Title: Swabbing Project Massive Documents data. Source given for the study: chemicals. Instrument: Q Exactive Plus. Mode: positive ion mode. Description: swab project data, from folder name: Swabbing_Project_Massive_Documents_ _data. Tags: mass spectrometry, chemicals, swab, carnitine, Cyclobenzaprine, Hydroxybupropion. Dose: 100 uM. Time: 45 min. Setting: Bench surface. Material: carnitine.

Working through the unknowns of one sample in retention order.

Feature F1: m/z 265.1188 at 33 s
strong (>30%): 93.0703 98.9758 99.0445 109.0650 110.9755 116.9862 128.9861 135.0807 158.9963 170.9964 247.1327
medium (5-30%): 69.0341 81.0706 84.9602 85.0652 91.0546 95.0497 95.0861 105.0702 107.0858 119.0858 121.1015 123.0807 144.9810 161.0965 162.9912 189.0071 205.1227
Ion formula C13H17N2O4+; adduct and structure open. A better scan would help confirm this. (p = 0.91).
Assigned peaks: 69.0341 C4H5O+; 81.0706 C6H9+; 85.0652 C5H9O+; 91.0546 C7H7+; 93.0703 C7H9+; 95.0497 C6H7O+; 95.0861 C7H11+; 99.0445 C5H7O2+; 105.0702 C8H9+; 107.0858 C8H11+; 109.0650 C7H9O+; 119.0858 C9H11+; 121.1015 C9H13+; 123.0807 C8H11O+; 135.0807 C9H11O+; 161.0965 C11H13O+

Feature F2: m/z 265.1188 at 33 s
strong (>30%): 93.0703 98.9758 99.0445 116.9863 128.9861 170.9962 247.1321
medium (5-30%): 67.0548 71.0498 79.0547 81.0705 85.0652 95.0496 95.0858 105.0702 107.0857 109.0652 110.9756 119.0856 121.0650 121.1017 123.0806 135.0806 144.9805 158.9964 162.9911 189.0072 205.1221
Ion formula C13H17N2O4+; adduct and structure open. A better scan would help confirm this. (p = 0.91).
Assigned peaks: 67.0548 C5H7+; 71.0498 C4H7O+; 79.0547 C6H7+; 81.0705 C6H9+; 85.0652 C5H9O+; 93.0703 C7H9+; 95.0496 C6H7O+; 95.0858 C7H11+; 99.0445 C5H7O2+; 105.0702 C8H9+; 107.0857 C8H11+; 109.0652 C7H9O+; 119.0856 C9H11+; 121.0650 C8H9O+; 121.1017 C9H13+; 123.0806 C8H11O+; 135.0806 C9H11O+

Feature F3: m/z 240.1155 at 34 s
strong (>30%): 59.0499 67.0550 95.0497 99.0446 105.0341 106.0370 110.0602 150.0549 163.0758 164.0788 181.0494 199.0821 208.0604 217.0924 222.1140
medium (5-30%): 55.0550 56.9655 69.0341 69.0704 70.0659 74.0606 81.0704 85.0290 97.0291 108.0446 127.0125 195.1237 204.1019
Fragments with one fitting formula: 81.0704 C6H9+, 74.0606 C3H8NO+, 70.0659 C4H8N+, 69.0704 C5H9+, 69.0341 C4H5O+, 67.0550 C5H7+, 59.0499 C3H7O+, 55.0550 C4H7+. Often a marker: 70.0659 (proline immonium); isomers are possible.

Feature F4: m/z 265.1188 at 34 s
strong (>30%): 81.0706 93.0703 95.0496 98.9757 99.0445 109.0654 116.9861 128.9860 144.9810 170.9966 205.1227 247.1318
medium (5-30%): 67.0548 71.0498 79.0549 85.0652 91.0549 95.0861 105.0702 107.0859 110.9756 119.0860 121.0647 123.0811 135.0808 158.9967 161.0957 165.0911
Ion formula C13H17N2O4+; adduct and structure open. A better scan would help confirm this. (p = 0.91).
Assigned peaks: 67.0548 C5H7+; 71.0498 C4H7O+; 79.0549 C6H7+; 81.0706 C6H9+; 85.0652 C5H9O+; 91.0549 C7H7+; 93.0703 C7H9+; 95.0496 C6H7O+; 95.0861 C7H11+; 99.0445 C5H7O2+; 105.0702 C8H9+; 107.0859 C8H11+; 109.0654 C7H9O+; 119.0860 C9H11+; 121.0647 C8H9O+; 123.0811 C8H11O+; 135.0808 C9H11O+; 161.0957 C11H13O+; 165.0911 C10H13O2+

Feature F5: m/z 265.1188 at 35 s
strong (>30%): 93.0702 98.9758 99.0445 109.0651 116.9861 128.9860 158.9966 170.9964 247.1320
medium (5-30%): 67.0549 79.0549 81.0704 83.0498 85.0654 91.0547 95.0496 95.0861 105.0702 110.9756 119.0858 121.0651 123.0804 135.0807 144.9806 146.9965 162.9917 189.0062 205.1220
Ion formula C13H17N2O4+; adduct and structure open. A better scan would help confirm this. (p = 0.91).
Assigned peaks: 67.0549 C5H7+; 79.0549 C6H7+; 81.0704 C6H9+; 83.0498 C5H7O+; 85.0654 C5H9O+; 91.0547 C7H7+; 93.0702 C7H9+; 95.0496 C6H7O+; 95.0861 C7H11+; 99.0445 C5H7O2+; 105.0702 C8H9+; 109.0651 C7H9O+; 119.0858 C9H11+; 121.0651 C8H9O+; 123.0804 C8H11O+; 135.0807 C9H11O+

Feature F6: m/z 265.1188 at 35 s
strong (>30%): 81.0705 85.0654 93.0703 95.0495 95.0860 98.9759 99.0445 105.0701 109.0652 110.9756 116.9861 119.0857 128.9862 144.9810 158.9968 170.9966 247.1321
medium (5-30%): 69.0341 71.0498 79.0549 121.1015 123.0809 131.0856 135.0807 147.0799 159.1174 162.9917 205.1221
Ion formula C13H17N2O4+; adduct and structure open. A better scan would help confirm this. (p = 0.91).
Assigned peaks: 69.0341 C4H5O+; 71.0498 C4H7O+; 79.0549 C6H7+; 81.0705 C6H9+; 85.0654 C5H9O+; 93.0703 C7H9+; 95.0495 C6H7O+; 95.0860 C7H11+; 99.0445 C5H7O2+; 105.0701 C8H9+; 109.0652 C7H9O+; 119.0857 C9H11+; 121.1015 C9H13+; 123.0809 C8H11O+; 131.0856 C10H11+; 135.0807 C9H11O+; 147.0799 C10H11O+; 159.1174 C12H15+

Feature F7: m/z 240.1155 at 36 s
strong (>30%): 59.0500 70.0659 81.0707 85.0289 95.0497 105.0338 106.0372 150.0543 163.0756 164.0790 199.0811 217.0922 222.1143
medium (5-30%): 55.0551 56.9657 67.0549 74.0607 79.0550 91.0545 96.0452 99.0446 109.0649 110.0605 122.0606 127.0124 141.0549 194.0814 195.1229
Fragments with one fitting formula: 122.0606 C7H8NO+, 96.0452 C5H6NO+, 95.0497 C6H7O+, 91.0545 C7H7+, 81.0707 C6H9+, 79.0550 C6H7+, 74.0607 C3H8NO+, 70.0659 C4H8N+, 67.0549 C5H7+, 59.0500 C3H7O+, 55.0551 C4H7+. Often a marker: 91.0545 (benzyl or tropylium), 70.0659 (proline immonium); isomers are possible.

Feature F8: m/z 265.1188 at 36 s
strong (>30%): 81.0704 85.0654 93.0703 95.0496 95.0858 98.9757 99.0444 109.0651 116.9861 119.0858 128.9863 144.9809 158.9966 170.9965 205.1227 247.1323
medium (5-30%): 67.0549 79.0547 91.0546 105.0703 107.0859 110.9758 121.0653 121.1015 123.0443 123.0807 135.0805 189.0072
Ion formula C13H17N2O4+; adduct and structure open. A better scan would help confirm this. (p = 0.91).
Assigned peaks: 67.0549 C5H7+; 79.0547 C6H7+; 81.0704 C6H9+; 85.0654 C5H9O+; 91.0546 C7H7+; 93.0703 C7H9+; 95.0496 C6H7O+; 95.0858 C7H11+; 99.0444 C5H7O2+; 105.0703 C8H9+; 107.0859 C8H11+; 109.0651 C7H9O+; 119.0858 C9H11+; 121.0653 C8H9O+; 121.1015 C9H13+; 123.0443 C7H7O2+; 123.0807 C8H11O+; 135.0805 C9H11O+

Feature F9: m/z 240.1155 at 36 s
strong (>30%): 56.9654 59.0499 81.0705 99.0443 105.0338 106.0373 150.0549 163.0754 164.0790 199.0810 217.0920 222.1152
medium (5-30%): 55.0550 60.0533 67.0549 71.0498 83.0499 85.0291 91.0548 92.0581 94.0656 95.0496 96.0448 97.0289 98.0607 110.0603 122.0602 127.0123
Fragments with one fitting formula: 98.0607 C5H8NO+, 94.0656 C6H8N+, 91.0548 C7H7+, 83.0499 C5H7O+, 81.0705 C6H9+, 71.0498 C4H7O+, 67.0549 C5H7+, 59.0499 C3H7O+, 55.0550 C4H7+. Often a marker: 91.0548 (benzyl or tropylium); isomers are possible.

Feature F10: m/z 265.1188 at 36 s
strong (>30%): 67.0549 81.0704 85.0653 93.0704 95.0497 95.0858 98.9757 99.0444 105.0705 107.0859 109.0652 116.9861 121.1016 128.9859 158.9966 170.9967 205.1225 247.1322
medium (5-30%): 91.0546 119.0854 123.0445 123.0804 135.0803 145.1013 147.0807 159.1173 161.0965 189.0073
Ion formula C13H17N2O4+; adduct and structure open. A better scan would help confirm this. (p = 0.91).
Assigned peaks: 67.0549 C5H7+; 81.0704 C6H9+; 85.0653 C5H9O+; 91.0546 C7H7+; 93.0704 C7H9+; 95.0497 C6H7O+; 95.0858 C7H11+; 99.0444 C5H7O2+; 105.0705 C8H9+; 107.0859 C8H11+; 109.0652 C7H9O+; 119.0854 C9H11+; 121.1016 C9H13+; 123.0445 C7H7O2+; 123.0804 C8H11O+; 135.0803 C9H11O+; 145.1013 C11H13+; 147.0807 C10H11O+; 159.1173 C12H15+; 161.0965 C11H13O+

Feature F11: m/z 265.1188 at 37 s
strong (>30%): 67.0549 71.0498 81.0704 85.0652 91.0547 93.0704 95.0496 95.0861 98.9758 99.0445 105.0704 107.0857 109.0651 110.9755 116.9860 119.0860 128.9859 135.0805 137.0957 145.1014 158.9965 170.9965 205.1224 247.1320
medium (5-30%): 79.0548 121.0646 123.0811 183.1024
Ion formula C13H17N2O4+; adduct and structure open. A better scan would help confirm this. (p = 0.91).
Assigned peaks: 67.0549 C5H7+; 71.0498 C4H7O+; 79.0548 C6H7+; 81.0704 C6H9+; 85.0652 C5H9O+; 91.0547 C7H7+; 93.0704 C7H9+; 95.0496 C6H7O+; 95.0861 C7H11+; 99.0445 C5H7O2+; 105.0704 C8H9+; 107.0857 C8H11+; 109.0651 C7H9O+; 119.0860 C9H11+; 121.0646 C8H9O+; 123.0811 C8H11O+; 135.0805 C9H11O+; 137.0957 C9H13O+; 145.1014 C11H13+; 183.1024 C10H15O3+ (loss of C3H2N2O)

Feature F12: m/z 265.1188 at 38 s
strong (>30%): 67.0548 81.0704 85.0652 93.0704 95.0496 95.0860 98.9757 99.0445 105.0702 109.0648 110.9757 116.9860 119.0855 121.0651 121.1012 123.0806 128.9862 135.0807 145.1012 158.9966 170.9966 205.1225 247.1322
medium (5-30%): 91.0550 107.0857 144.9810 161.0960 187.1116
Ion formula C13H17N2O4+; adduct and structure open. A better scan would help confirm this. (p = 0.91).
Assigned peaks: 67.0548 C5H7+; 81.0704 C6H9+; 85.0652 C5H9O+; 91.0550 C7H7+; 93.0704 C7H9+; 95.0496 C6H7O+; 95.0860 C7H11+; 99.0445 C5H7O2+; 105.0702 C8H9+; 107.0857 C8H11+; 109.0648 C7H9O+; 119.0855 C9H11+; 121.0651 C8H9O+; 121.1012 C9H13+; 123.0806 C8H11O+; 135.0807 C9H11O+; 145.1012 C11H13+; 161.0960 C11H13O+

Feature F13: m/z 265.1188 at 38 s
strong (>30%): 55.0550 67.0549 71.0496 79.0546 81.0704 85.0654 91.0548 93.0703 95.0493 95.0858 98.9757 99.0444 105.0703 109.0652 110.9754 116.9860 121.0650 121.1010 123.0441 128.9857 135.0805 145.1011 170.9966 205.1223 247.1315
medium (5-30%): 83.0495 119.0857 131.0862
Ion formula C13H17N2O4+; adduct and structure open. A better scan would help confirm this. (p = 0.91).
Assigned peaks: 55.0550 C4H7+; 67.0549 C5H7+; 71.0496 C4H7O+; 79.0546 C6H7+; 81.0704 C6H9+; 83.0495 C5H7O+; 85.0654 C5H9O+; 91.0548 C7H7+; 93.0703 C7H9+; 95.0493 C6H7O+; 95.0858 C7H11+; 99.0444 C5H7O2+; 105.0703 C8H9+; 109.0652 C7H9O+; 119.0857 C9H11+; 121.0650 C8H9O+; 121.1010 C9H13+; 123.0441 C7H7O2+; 131.0862 C10H11+; 135.0805 C9H11O+; 145.1011 C11H13+

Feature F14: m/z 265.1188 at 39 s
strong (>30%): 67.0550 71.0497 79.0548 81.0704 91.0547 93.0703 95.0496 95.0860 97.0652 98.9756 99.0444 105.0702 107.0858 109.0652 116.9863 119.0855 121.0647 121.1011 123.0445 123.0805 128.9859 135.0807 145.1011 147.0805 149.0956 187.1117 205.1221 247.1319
Ion formula C13H17N2O4+; adduct and structure open. A better scan would help confirm this. (p = 0.91).
Assigned peaks: 67.0550 C5H7+; 71.0497 C4H7O+; 79.0548 C6H7+; 81.0704 C6H9+; 91.0547 C7H7+; 93.0703 C7H9+; 95.0496 C6H7O+; 95.0860 C7H11+; 97.0652 C6H9O+; 99.0444 C5H7O2+; 105.0702 C8H9+; 107.0858 C8H11+; 109.0652 C7H9O+; 119.0855 C9H11+; 121.0647 C8H9O+; 121.1011 C9H13+; 123.0445 C7H7O2+; 123.0805 C8H11O+; 135.0807 C9H11O+; 145.1011 C11H13+; 147.0805 C10H11O+; 149.0956 C10H13O+

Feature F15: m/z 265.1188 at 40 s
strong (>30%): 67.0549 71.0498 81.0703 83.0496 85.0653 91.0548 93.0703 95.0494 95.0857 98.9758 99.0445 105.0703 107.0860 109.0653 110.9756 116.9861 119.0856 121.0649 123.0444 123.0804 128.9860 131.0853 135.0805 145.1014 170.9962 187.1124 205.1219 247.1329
Ion formula C13H17N2O4+; adduct and structure open. A better scan would help confirm this. (p = 0.91).
Assigned peaks: 67.0549 C5H7+; 71.0498 C4H7O+; 81.0703 C6H9+; 83.0496 C5H7O+; 85.0653 C5H9O+; 91.0548 C7H7+; 93.0703 C7H9+; 95.0494 C6H7O+; 95.0857 C7H11+; 99.0445 C5H7O2+; 105.0703 C8H9+; 107.0860 C8H11+; 109.0653 C7H9O+; 119.0856 C9H11+; 121.0649 C8H9O+; 123.0444 C7H7O2+; 123.0804 C8H11O+; 131.0853 C10H11+; 135.0805 C9H11O+; 145.1014 C11H13+

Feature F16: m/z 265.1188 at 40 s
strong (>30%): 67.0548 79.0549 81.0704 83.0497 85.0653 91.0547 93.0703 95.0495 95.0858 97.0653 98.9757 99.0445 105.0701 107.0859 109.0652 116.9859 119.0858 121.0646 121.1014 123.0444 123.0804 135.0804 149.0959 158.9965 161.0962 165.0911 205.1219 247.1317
Ion formula C13H17N2O4+; adduct and structure open. A better scan would help confirm this. (p = 0.91).
Assigned peaks: 67.0548 C5H7+; 79.0549 C6H7+; 81.0704 C6H9+; 83.0497 C5H7O+; 85.0653 C5H9O+; 91.0547 C7H7+; 93.0703 C7H9+; 95.0495 C6H7O+; 95.0858 C7H11+; 97.0653 C6H9O+; 99.0445 C5H7O2+; 105.0701 C8H9+; 107.0859 C8H11+; 109.0652 C7H9O+; 119.0858 C9H11+; 121.0646 C8H9O+; 121.1014 C9H13+; 123.0444 C7H7O2+; 123.0804 C8H11O+; 135.0804 C9H11O+; 149.0959 C10H13O+; 161.0962 C11H13O+; 165.0911 C10H13O2+

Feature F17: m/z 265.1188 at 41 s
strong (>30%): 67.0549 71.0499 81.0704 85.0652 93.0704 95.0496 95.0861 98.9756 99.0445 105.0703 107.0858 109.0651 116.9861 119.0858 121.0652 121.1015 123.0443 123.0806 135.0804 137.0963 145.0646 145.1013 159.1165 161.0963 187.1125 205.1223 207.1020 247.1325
Ion formula C13H17N2O4+; adduct and structure open. A better scan would help confirm this. (p = 0.91).
Assigned peaks: 67.0549 C5H7+; 71.0499 C4H7O+; 81.0704 C6H9+; 85.0652 C5H9O+; 93.0704 C7H9+; 95.0496 C6H7O+; 95.0861 C7H11+; 99.0445 C5H7O2+; 105.0703 C8H9+; 107.0858 C8H11+; 109.0651 C7H9O+; 119.0858 C9H11+; 121.0652 C8H9O+; 121.1015 C9H13+; 123.0443 C7H7O2+; 123.0806 C8H11O+; 135.0804 C9H11O+; 137.0963 C9H13O+; 145.0646 C10H9O+; 145.1013 C11H13+; 159.1165 C12H15+; 161.0963 C11H13O+; 207.1020 C12H15O3+ (loss of CH2N2O)

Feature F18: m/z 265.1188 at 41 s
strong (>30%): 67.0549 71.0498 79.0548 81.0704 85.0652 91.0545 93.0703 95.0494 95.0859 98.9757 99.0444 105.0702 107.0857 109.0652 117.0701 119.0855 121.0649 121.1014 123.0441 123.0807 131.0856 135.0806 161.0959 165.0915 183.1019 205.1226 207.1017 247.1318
Ion formula C13H17N2O4+; adduct and structure open. A better scan would help confirm this. (p = 0.91).
Assigned peaks: 67.0549 C5H7+; 71.0498 C4H7O+; 79.0548 C6H7+; 81.0704 C6H9+; 85.0652 C5H9O+; 91.0545 C7H7+; 93.0703 C7H9+; 95.0494 C6H7O+; 95.0859 C7H11+; 99.0444 C5H7O2+; 105.0702 C8H9+; 107.0857 C8H11+; 109.0652 C7H9O+; 117.0701 C9H9+; 119.0855 C9H11+; 121.0649 C8H9O+; 121.1014 C9H13+; 123.0441 C7H7O2+; 123.0807 C8H11O+; 131.0856 C10H11+; 135.0806 C9H11O+; 161.0959 C11H13O+; 165.0915 C10H13O2+; 183.1019 C10H15O3+ (loss of C3H2N2O); 207.1017 C12H15O3+ (loss of CH2N2O)

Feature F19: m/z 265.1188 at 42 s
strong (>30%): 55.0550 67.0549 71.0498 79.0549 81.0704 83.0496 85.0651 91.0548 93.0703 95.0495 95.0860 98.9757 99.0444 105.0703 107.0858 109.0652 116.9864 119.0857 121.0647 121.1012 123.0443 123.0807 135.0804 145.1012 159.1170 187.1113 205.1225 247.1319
Ion formula C13H17N2O4+; adduct and structure open. A better scan would help confirm this. (p = 0.91).
Assigned peaks: 55.0550 C4H7+; 67.0549 C5H7+; 71.0498 C4H7O+; 79.0549 C6H7+; 81.0704 C6H9+; 83.0496 C5H7O+; 85.0651 C5H9O+; 91.0548 C7H7+; 93.0703 C7H9+; 95.0495 C6H7O+; 95.0860 C7H11+; 99.0444 C5H7O2+; 105.0703 C8H9+; 107.0858 C8H11+; 109.0652 C7H9O+; 119.0857 C9H11+; 121.0647 C8H9O+; 121.1012 C9H13+; 123.0443 C7H7O2+; 123.0807 C8H11O+; 135.0804 C9H11O+; 145.1012 C11H13+; 159.1170 C12H15+
